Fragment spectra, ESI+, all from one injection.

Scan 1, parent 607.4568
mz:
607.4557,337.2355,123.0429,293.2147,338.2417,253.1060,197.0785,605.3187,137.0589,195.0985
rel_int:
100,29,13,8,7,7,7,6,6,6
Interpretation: Ion formula probably C34H64NaO7+. A better scan would help confirm this. Retention 7.4 min.
Peak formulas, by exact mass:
- 123.0429 C7H7O2+
- 137.0589 C8H9O2+
- 195.0985 C9H16NaO3+
- 197.0785 C8H14NaO4+
- 253.1060 C13H17O5+
- 607.4557 C34H64NaO7+ precursor

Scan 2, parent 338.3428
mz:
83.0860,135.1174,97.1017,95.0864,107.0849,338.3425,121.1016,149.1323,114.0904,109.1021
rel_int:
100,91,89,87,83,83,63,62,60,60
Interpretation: Likely formula C22H43NO ([M+H]+, ion C22H44NO+). Class: Fatty Acyls. Retention 9.2 min.
Peak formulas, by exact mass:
- 83.0860 C6H11+
- 95.0864 C7H11+
- 97.1017 C7H13+
- 107.0849 C8H11+
- 109.1021 C8H13+
- 114.0904 C6H12NO+
- 121.1016 C9H13+
- 135.1174 C10H15+
- 149.1323 C11H17+
- 338.3425 C22H44NO+ precursor

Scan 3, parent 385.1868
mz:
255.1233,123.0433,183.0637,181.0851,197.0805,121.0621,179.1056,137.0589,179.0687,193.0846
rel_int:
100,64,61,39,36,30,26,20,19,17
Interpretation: Ion formula probably C17H30NaO8+. Retention 10.9 min.
Peak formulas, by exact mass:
- 121.0621 C6H10NaO+
- 123.0433 C7H7O2+
- 137.0589 C8H9O2+
- 179.0687 C8H12NaO3+
- 179.1056 C11H15O2+
- 181.0851 C10H13O3+
- 193.0846 C11H13O3+
- 197.0805 C10H13O4+
- 255.1233 C13H19O5+

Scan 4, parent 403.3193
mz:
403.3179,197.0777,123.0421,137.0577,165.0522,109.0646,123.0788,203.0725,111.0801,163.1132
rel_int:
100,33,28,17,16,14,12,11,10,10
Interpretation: No confident match or formula. Retention 8.1 min.

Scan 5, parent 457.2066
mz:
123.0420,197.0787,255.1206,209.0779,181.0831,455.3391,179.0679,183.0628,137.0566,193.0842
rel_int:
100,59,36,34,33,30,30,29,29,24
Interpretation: Likely formula C20H34O10 ([M+Na]+, ion C20H34NaO10+). A better scan would help confirm this. Retention 9.8 min.
Peak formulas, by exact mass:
- 123.0420 C5H8NaO2+
- 137.0566 C6H10NaO2+
- 179.0679 C8H12NaO3+
- 181.0831 C8H14NaO3+
- 183.0628 C7H12NaO4+
- 193.0842 C9H14NaO3+
- 197.0787 C8H14NaO4+
- 209.0779 C9H14NaO4+
- 255.1206 C11H20NaO5+

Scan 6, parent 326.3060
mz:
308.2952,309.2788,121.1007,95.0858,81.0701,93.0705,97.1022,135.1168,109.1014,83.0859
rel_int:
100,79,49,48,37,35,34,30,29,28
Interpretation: Tentatively the lipid NAE 18:1 (C20H39NO2, [M+H]+). Retention 7.7 min.
Peak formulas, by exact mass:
- 81.0701 C6H9+
- 83.0859 C6H11+
- 93.0705 C7H9+
- 95.0858 C7H11+
- 109.1014 C8H13+
- 121.1007 C9H13+
- 135.1168 C10H15+
- 308.2952 C20H38NO+ (H2O lost)
- 309.2788 C20H37O2+ (NH3 lost)

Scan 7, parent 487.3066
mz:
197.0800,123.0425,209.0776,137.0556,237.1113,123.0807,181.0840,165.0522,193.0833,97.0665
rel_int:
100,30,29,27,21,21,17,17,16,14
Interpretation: Ion formula probably C29H43O6+. Retention 7.9 min.
Peak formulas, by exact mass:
- 123.0807 C8H11O+
- 197.0800 C10H13O4+
- 237.1113 C13H17O4+

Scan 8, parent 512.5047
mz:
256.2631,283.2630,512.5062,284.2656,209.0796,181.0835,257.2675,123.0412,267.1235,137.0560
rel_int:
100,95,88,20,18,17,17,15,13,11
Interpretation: Ion formula probably C32H66NO3+. A better scan would help confirm this. Retention 9.1 min.
Peak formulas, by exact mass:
- 256.2631 C16H34NO+
- 283.2630 C18H35O2+
- 512.5062 C32H66NO3+ precursor

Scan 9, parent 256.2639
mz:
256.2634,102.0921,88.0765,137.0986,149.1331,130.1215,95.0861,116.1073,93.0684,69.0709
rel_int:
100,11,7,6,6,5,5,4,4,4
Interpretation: Tentatively Palmitamide, CCCCCCCCCCCCCCCC(N)=O or a related isomer (C16H33NO, [M+H]+). Retention 7.8 min.
Peak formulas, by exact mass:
- 88.0765 C4H10NO+
- 95.0861 C7H11+
- 102.0921 C5H12NO+
- 116.1073 C6H14NO+
- 130.1215 C7H16NO+
- 256.2634 C16H34NO+ precursor

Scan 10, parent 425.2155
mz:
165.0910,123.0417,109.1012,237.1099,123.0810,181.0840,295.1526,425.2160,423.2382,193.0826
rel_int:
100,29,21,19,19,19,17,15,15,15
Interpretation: Ion formula probably C20H34NaO8+. This spectrum alone may not be enough to confirm it. Retention 8.8 min.
Peak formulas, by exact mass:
- 109.1012 C8H13+
- 123.0417 C5H8NaO2+
- 123.0810 C8H11O+
- 165.0910 C10H13O2+
- 181.0840 C8H14NaO3+
- 193.0826 C9H14NaO3+
- 237.1099 C11H18NaO4+
- 425.2160 C20H34NaO8+ precursor

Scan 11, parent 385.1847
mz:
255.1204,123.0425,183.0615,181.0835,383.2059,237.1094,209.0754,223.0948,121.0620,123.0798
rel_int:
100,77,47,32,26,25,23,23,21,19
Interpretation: Ion formula probably C17H30NaO8+. Retention 9.8 min.
Peak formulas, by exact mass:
- 121.0620 C6H10NaO+
- 123.0425 C5H8NaO2+
- 123.0798 C8H11O+
- 181.0835 C8H14NaO3+
- 183.0615 C7H12NaO4+
- 223.0948 C10H16NaO4+
- 237.1094 C11H18NaO4+
- 255.1204 C11H20NaO5+

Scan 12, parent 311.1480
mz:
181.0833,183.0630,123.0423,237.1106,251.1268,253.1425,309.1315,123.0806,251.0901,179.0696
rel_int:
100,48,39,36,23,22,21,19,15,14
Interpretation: Losses from the precursor: C2H4O2 to 251.1268. By mass alone: 123.0806 C8H11O+. Retention 10.3 min.

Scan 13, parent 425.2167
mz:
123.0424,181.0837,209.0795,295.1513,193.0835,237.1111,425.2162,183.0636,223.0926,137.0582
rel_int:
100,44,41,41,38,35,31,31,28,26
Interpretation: Ion formula probably C20H34NaO8+. A better scan would help confirm this. Retention 9.9 min.
Peak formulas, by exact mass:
- 123.0424 C5H8NaO2+
- 181.0837 C8H14NaO3+
- 183.0636 C7H12NaO4+
- 193.0835 C9H14NaO3+
- 223.0926 C10H16NaO4+
- 237.1111 C13H17O4+
- 295.1513 C14H24NaO5+
- 425.2162 C20H34NaO8+ precursor

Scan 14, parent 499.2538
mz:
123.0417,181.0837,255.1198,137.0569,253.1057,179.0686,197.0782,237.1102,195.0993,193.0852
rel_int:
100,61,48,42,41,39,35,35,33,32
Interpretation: Ion formula probably C23H40NaO10+. A better scan would help confirm this. Retention 10.0 min.
Peak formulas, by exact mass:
- 123.0417 C5H8NaO2+
- 137.0569 C6H10NaO2+
- 179.0686 C8H12NaO3+
- 181.0837 C8H14NaO3+
- 193.0852 C11H13O3+
- 195.0993 C9H16NaO3+
- 197.0782 C8H14NaO4+
- 237.1102 C11H18NaO4+
- 255.1198 C11H20NaO5+

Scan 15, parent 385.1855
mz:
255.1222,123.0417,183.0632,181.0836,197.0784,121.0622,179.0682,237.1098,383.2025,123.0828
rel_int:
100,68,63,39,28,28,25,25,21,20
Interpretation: Ion formula probably C17H30NaO8+. Retention 10.3 min.
Peak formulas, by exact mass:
- 121.0622 C6H10NaO+
- 123.0417 C5H8NaO2+
- 179.0682 C8H12NaO3+
- 181.0836 C8H14NaO3+
- 183.0632 C7H12NaO4+
- 197.0784 C8H14NaO4+
- 237.1098 C11H18NaO4+
- 255.1222 C13H19O5+

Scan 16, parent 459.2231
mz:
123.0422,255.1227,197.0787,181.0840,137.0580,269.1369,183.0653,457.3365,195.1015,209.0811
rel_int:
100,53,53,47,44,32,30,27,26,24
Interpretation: Ion formula probably C20H36NaO10+. Another ion of the same compound would help confirm this. Retention 10.6 min.
Peak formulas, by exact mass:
- 123.0422 C5H8NaO2+
- 137.0580 C6H10NaO2+
- 181.0840 C8H14NaO3+
- 183.0653 C9H11O4+
- 195.1015 C11H15O3+
- 197.0787 C8H14NaO4+
- 209.0811 C11H13O4+
- 255.1227 C13H19O5+

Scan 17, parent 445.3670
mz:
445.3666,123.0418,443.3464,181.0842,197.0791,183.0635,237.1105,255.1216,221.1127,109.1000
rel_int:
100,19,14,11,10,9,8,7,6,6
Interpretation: Ion formula probably C29H49O3+. This spectrum alone may not be enough to confirm it. Retention 8.8 min.

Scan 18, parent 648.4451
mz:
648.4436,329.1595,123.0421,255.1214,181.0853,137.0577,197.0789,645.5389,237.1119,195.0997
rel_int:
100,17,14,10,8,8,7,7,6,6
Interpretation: Tentative formulas, best first: C35H63NNaO8+, score 0.13. Retention 10.4 min.

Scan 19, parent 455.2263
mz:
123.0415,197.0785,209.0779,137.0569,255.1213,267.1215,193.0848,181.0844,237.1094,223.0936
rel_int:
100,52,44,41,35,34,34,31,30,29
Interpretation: Likely formula C21H36O9 ([M+Na]+, ion C21H36NaO9+). Retention 10.1 min.
Peak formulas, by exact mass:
- 123.0415 C5H8NaO2+
- 137.0569 C6H10NaO2+
- 181.0844 C8H14NaO3+
- 193.0848 C11H13O3+
- 197.0785 C8H14NaO4+
- 209.0779 C9H14NaO4+
- 223.0936 C10H16NaO4+
- 237.1094 C11H18NaO4+

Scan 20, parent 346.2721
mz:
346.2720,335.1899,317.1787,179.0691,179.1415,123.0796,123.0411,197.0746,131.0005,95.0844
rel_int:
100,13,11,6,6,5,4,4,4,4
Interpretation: Composition C20H37NNaO2+; not identified further. Another ion of the same compound would help confirm this. Retention 7.2 min.

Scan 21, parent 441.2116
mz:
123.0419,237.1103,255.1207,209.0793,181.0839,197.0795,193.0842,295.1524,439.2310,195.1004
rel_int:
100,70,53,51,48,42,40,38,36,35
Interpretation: Likely formula C20H34O9 ([M+Na]+, ion C20H34NaO9+). A better scan would help confirm this. Retention 10.0 min.
Peak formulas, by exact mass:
- 123.0419 C5H8NaO2+
- 181.0839 C8H14NaO3+
- 193.0842 C9H14NaO3+
- 195.1004 C11H15O3+
- 197.0795 C10H13O4+
- 209.0793 C9H14NaO4+
- 237.1103 C11H18NaO4+
- 255.1207 C11H20NaO5+
- 295.1524 C14H24NaO5+

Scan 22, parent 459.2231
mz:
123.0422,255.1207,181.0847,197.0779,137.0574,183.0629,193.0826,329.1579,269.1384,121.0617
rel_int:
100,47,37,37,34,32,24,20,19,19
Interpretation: Ion formula probably C20H36NaO10+. Another ion of the same compound would help confirm this. Retention 10.0 min.
Peak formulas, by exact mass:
- 121.0617 C6H10NaO+
- 123.0422 C5H8NaO2+
- 137.0574 C6H10NaO2+
- 181.0847 C10H13O3+
- 183.0629 C7H12NaO4+
- 193.0826 C9H14NaO3+
- 197.0779 C8H14NaO4+
- 255.1207 C11H20NaO5+
- 269.1384 C14H21O5+

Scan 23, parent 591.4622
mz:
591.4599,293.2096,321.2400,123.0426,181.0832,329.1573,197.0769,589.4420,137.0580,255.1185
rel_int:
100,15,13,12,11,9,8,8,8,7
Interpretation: Ion formula probably C34H64NaO6+. A better scan would help confirm this. Retention 8.3 min.
Peak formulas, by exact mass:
- 137.0580 C6H10NaO2+
- 181.0832 C8H14NaO3+
- 321.2400 C18H34NaO3+
- 591.4599 C34H64NaO6+ precursor
Possible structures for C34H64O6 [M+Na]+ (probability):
- 4,7-di(nonanoyloxy)heptyl nonanoate, CCCCCCCCC(=O)OCCCC(CCCOC(=O)CCCCCCCC)OC(=O)CCCCCCCC, p=0.10
- something else, p=0.90

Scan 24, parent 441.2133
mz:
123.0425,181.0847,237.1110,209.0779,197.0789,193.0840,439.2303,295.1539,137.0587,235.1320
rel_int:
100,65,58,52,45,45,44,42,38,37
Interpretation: Losses from the precursor: C6H10O4 to 295.1539. Tentative formulas, best first: C23H29N4O5+, score 0.29. Retention 10.6 min.

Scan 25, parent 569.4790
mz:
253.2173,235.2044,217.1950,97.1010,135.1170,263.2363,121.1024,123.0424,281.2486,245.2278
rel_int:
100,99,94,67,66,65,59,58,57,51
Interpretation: Ion formula probably C34H65O6+. Another ion of the same compound would help confirm this. Retention 8.3 min.
Peak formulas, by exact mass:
- 97.1010 C7H13+
- 135.1170 C10H15+
- 217.1950 C16H25+
- 235.2044 C16H27O+
- 253.2173 C16H29O2+
- 263.2363 C18H31O+
- 281.2486 C18H33O2+

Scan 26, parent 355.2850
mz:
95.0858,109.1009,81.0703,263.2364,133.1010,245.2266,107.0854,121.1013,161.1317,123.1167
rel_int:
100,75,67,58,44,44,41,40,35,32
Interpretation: Likely formula C21H38O4 ([M+H]+, ion C21H39O4+). Retention 7.5 min.
Peak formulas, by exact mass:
- 81.0703 C6H9+
- 95.0858 C7H11+
- 107.0854 C8H11+
- 109.1009 C8H13+
- 121.1013 C9H13+
- 123.1167 C9H15+
- 133.1010 C10H13+
- 161.1317 C12H17+
- 245.2266 C18H29+
- 263.2364 C18H31O+ (C3H8O3 lost)

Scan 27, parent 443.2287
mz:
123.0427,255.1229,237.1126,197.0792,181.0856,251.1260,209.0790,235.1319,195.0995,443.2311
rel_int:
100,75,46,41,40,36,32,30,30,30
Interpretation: Tentative formulas, best first: C23H31N4O5+, score 0.16. Retention 10.8 min.

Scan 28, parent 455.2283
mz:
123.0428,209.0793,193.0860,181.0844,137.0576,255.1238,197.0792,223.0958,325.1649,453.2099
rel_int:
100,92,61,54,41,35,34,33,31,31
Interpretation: Likely formula C21H36O9 ([M+Na]+, ion C21H36NaO9+). Retention 10.7 min.
Peak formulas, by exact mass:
- 137.0576 C6H10NaO2+
- 193.0860 C11H13O3+
- 197.0792 C8H14NaO4+
- 209.0793 C9H14NaO4+
- 223.0958 C12H15O4+
- 255.1238 C13H19O5+
- 325.1649 C17H25O6+

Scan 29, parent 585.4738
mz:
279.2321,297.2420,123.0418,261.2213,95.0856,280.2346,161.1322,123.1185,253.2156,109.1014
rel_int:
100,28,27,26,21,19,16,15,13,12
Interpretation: Ion formula probably C34H65O7+. Retention 7.4 min.
Peak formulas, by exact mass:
- 95.0856 C7H11+
- 109.1014 C8H13+
- 161.1322 C12H17+
- 253.2156 C16H29O2+
- 261.2213 C18H29O+
- 279.2321 C18H31O2+
- 297.2420 C18H33O3+

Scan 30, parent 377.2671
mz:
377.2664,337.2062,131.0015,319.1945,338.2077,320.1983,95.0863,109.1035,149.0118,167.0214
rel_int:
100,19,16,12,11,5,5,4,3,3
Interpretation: Composition C21H38NaO4+; not identified further. Another ion of the same compound would help confirm this. Retention 7.6 min.

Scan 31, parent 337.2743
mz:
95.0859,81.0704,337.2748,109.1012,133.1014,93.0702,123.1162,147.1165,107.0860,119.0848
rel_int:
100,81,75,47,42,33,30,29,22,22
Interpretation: Tentatively the lipid MG 18:2 (C21H38O4, [M+H-H2O]+). Retention 7.6 min.
Peak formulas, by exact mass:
- 81.0704 C6H9+
- 93.0702 C7H9+
- 95.0859 C7H11+
- 107.0860 C8H11+
- 109.1012 C8H13+
- 119.0848 C9H11+
- 123.1162 C9H15+
- 133.1014 C10H13+
- 147.1165 C11H15+
- 337.2748 C21H37O3+ precursor

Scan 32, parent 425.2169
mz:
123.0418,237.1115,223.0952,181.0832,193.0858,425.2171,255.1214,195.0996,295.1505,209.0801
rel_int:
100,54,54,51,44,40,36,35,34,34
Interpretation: Ion formula probably C20H34NaO8+. A better scan would help confirm this. Retention 10.4 min.
Peak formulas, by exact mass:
- 123.0418 C5H8NaO2+
- 181.0832 C8H14NaO3+
- 193.0858 C11H13O3+
- 195.0996 C9H16NaO3+
- 209.0801 C11H13O4+
- 223.0952 C12H15O4+
- 237.1115 C13H17O4+
- 295.1505 C14H24NaO5+
- 425.2171 C20H34NaO8+ precursor

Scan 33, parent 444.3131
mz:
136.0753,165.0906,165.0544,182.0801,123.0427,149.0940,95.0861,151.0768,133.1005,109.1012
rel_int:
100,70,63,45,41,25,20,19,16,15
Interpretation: Tentatively the lipid FA 18:2 amide of tyrosine (C27H41NO4, [M+H]+). Retention 7.3 min.
Peak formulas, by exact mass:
- 95.0861 C7H11+
- 109.1012 C8H13+
- 133.1005 C10H13+
- 136.0753 C8H10NO+
- 165.0544 C9H9O3+
- 165.0906 C10H13O2+
- 182.0801 C9H12NO3+

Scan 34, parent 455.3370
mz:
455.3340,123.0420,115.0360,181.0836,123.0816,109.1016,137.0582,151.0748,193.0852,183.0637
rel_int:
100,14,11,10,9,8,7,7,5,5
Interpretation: Ion formula probably C24H48NaO6+. A better scan would help confirm this. Retention 7.3 min.
Peak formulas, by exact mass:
- 109.1016 C8H13+
- 115.0360 C3H8NaO3+
- 123.0420 C5H8NaO2+
- 151.0748 C9H11O2+
- 181.0836 C8H14NaO3+
- 455.3340 C24H48NaO6+ precursor

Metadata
Organism: Mus musculus
Instrument: maXis
Preparation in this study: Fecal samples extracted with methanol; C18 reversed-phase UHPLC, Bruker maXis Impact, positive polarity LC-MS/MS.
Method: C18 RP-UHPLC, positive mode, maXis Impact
Material: feces
Extract: methanol
Dataset: SEED Mouse Fecal
Keywords: mouse, fecal, SEED
Accession: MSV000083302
